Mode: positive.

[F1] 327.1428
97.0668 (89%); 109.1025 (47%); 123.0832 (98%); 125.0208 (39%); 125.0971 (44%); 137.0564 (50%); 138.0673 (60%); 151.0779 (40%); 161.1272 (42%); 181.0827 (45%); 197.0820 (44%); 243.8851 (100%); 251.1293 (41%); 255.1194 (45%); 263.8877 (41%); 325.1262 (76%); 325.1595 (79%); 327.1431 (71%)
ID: Ion formula probably C14H24NaO7+. This spectrum alone may not be enough to confirm it. Some main peaks are unassigned, so the spectrum may be mixed. RT = 9.4 min

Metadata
Organism or sample type: Eggerthella lenta
MS platform: maXis
Preparation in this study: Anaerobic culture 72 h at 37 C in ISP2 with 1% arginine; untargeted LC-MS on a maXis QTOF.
Time: 72 h
Medium: ISP2 with 1% arginine
Setting: anaerobic, 37 C
Strain: DSM11863
Method: maXis
Dataset: UCSF E lenta cultures of 30 isolates
Repository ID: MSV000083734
